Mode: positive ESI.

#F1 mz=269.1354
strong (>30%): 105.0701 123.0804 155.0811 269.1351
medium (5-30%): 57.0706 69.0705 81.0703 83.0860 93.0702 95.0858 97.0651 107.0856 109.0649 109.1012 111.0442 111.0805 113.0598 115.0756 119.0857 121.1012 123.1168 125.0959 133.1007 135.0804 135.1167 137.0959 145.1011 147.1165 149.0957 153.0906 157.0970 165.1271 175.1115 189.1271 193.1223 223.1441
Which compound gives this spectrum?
Small ions: 145.1011 C11H13+, 123.1168 C9H15+, 119.0857 C9H11+, 115.0756 C6H11O2+, 113.0598 C6H9O2+, 111.0805 C7H11O+, 109.1012 C8H13+, 107.0856 C8H11+, 105.0701 C8H9+, 97.0651 C6H9O+, 95.0858 C7H11+, 93.0702 C7H9+, 83.0860 C6H11+, 81.0703 C6H9+, 69.0705 C5H9+, 57.0706 C4H9+. Retention time: 12.8 min.

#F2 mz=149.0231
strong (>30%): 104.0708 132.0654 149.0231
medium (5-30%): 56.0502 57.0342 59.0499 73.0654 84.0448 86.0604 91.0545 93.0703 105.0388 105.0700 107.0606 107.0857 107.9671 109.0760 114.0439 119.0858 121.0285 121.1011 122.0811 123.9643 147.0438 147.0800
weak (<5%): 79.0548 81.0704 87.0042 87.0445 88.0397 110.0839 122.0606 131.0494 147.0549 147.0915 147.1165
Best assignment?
Small ions: 86.0604 C4H8NO+, 84.0448 C4H6NO+, 57.0342 C3H5O+. Retention time: 12.7 min.

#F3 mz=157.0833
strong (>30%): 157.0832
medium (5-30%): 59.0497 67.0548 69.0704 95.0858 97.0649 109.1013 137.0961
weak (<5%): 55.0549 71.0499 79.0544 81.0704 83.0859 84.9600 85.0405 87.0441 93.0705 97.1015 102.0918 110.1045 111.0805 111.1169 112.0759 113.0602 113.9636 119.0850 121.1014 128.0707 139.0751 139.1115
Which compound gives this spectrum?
Small ions: 128.0707 C6H10NO2+, 113.0602 C6H9O2+, 112.0759 C6H10NO+, 87.0441 C4H7O2+, 59.0497 C3H7O+. Retention time: 12.7 min.

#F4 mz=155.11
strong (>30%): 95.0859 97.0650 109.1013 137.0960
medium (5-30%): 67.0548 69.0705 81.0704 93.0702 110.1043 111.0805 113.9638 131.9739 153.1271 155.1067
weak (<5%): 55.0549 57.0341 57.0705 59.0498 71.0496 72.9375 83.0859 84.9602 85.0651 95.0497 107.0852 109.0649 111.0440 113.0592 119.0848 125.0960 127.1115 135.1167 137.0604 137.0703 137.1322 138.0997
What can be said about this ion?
Not annotated. Retention time: 12.8 min.

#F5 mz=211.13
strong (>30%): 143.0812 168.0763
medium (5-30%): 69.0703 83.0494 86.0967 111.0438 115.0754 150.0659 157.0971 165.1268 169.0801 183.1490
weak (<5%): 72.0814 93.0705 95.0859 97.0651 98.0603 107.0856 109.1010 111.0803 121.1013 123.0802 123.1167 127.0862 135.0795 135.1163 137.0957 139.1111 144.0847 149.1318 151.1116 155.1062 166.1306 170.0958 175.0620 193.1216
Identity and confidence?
Small ions: 150.0659 C7H8N3O+, 143.0812 C6H11N2O2+, 115.0754 C6H11O2+, 69.0703 C5H9+. Retention time: 12.5 min.

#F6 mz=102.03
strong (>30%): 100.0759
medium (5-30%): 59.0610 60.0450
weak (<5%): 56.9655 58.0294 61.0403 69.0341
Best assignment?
No confident match or formula. Retention time: 12.6 min.

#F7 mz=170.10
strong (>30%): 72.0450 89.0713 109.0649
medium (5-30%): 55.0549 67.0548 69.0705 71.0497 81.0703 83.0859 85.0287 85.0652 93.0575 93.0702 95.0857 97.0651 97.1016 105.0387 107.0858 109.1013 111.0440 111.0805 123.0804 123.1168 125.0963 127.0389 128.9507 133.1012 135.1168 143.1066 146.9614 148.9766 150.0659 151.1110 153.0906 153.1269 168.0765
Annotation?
Small ions: 123.1168 C9H15+, 109.1013 C8H13+, 107.0858 C8H11+, 97.1016 C7H13+, 95.0857 C7H11+, 93.0702 C7H9+, 89.0713 C3H9N2O+, 83.0859 C6H11+, 81.0703 C6H9+, 69.0705 C5H9+, 67.0548 C5H7+, 55.0549 C4H7+. Retention time: 12.7 min.

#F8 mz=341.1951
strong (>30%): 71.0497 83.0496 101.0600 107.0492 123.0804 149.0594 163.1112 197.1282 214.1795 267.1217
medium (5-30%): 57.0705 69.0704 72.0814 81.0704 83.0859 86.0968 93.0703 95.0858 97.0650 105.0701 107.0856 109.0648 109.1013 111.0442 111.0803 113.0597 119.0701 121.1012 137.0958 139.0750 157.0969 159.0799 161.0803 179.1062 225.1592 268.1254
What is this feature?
Small ions: 121.1012 C9H13+, 119.0701 C5H11O3+, 113.0597 C6H9O2+, 111.0442 C6H7O2+, 109.1013 C8H13+, 109.0648 C7H9O+, 107.0856 C8H11+, 107.0492 C7H7O+, 105.0701 C8H9+, 101.0600 C5H9O2+, 97.0650 C6H9O+, 95.0858 C7H11+, 93.0703 C7H9+, 86.0968 C5H12N+, 83.0859 C6H11+, 83.0496 C5H7O+, 81.0704 C6H9+, 72.0814 C4H10N+, 71.0497 C4H7O+, 69.0704 C5H9+, 57.0705 C4H9+. Retention time: 12.8 min.

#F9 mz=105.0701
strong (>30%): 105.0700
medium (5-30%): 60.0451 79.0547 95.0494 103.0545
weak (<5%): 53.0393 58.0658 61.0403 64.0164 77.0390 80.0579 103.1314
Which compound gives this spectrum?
Small ions: 103.0545 C8H7+, 79.0547 C6H7+. Retention time: 12.7 min.

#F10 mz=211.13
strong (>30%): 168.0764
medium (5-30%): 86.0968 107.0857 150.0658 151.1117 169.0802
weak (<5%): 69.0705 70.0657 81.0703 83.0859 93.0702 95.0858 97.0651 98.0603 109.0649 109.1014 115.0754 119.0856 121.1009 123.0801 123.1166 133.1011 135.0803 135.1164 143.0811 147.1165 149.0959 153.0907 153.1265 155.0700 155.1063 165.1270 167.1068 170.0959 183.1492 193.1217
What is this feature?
Small ions: 168.0764 C7H10N3O2+, 150.0658 C7H8N3O+. Retention time: 12.8 min.

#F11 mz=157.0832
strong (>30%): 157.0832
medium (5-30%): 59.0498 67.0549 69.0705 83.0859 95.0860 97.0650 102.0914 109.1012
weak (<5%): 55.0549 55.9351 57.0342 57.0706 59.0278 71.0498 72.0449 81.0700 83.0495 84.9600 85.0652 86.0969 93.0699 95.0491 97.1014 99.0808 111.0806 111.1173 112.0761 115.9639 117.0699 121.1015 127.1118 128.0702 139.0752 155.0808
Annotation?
Small ions: 112.0761 C6H10NO+, 85.0652 C5H9O+, 83.0495 C5H7O+, 59.0498 C3H7O+, 57.0706 C4H9+. Retention time: 12.6 min.

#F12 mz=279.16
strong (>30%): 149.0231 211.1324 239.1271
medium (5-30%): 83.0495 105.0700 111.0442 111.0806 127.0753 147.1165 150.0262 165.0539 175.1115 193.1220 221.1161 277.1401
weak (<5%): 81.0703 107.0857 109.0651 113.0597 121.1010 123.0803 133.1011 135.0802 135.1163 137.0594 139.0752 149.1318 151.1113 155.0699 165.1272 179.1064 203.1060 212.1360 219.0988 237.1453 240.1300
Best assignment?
Small ions: 147.1165 C11H15+, 111.0806 C7H11O+, 111.0442 C6H7O2+, 105.0700 C8H9+, 83.0495 C5H7O+. Retention time: 12.6 min.

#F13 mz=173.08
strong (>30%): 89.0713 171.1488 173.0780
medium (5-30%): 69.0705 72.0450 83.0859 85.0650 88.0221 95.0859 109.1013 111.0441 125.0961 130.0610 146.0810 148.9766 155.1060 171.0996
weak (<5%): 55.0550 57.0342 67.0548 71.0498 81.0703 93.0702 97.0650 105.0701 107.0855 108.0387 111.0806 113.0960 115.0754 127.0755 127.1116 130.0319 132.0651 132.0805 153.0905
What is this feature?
Small ions: 127.0755 C7H11O2+, 125.0961 C8H13O+, 115.0754 C6H11O2+, 111.0806 C7H11O+, 111.0441 C6H7O2+, 97.0650 C6H9O+, 95.0859 C7H11+, 85.0650 C5H9O+, 83.0859 C6H11+, 69.0705 C5H9+, 67.0548 C5H7+, 57.0342 C3H5O+, 55.0550 C4H7+. Retention time: 12.7 min.

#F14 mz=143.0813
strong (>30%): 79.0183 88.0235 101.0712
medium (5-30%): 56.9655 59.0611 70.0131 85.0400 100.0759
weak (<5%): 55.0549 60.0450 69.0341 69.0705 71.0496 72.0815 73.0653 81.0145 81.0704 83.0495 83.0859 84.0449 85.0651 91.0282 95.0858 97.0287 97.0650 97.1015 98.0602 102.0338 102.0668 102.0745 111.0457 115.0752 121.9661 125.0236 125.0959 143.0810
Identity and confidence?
Small ions: 101.0712 C4H9N2O+, 100.0759 C5H10NO+, 85.0400 C3H5N2O+, 59.0611 C2H7N2+. Retention time: 12.7 min.

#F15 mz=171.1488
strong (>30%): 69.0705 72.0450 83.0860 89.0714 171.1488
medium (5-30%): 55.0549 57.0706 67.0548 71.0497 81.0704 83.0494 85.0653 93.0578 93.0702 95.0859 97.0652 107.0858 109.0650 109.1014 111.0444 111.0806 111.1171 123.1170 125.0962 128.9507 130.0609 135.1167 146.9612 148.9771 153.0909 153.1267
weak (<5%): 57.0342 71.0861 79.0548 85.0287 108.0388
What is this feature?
Small ions: 125.0962 C8H13O+, 123.1170 C9H15+, 111.1171 C8H15+, 111.0806 C7H11O+, 109.1014 C8H13+, 97.0652 C6H9O+, 95.0859 C7H11+, 89.0714 C3H9N2O+, 85.0653 C5H9O+, 83.0860 C6H11+, 83.0494 C5H7O+, 81.0704 C6H9+, 72.0450 C3H6NO+, 71.0497 C4H7O+, 69.0705 C5H9+, 67.0548 C5H7+, 57.0706 C4H9+, 57.0342 C3H5O+, 55.0549 C4H7+. Retention time: 12.8 min.

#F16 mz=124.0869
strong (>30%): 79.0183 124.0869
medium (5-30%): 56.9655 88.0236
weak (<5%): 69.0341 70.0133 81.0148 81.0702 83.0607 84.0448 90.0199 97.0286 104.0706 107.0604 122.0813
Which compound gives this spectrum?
Small ions: 83.0607 C4H7N2+, 81.0702 C6H9+. Retention time: 12.6 min.

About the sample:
Sample origin: Nostoc punctiforme
Mass spectrometer: Q Exactive
Preparation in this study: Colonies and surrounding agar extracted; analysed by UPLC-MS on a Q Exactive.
This injection: strain: ATCC 29133 (PCC 73102); medium: BG110 agar (no nitrogen); extract: colony and surrounding agar; genotype: wild type
Study: Nostoc punctiforme ATCC 29133
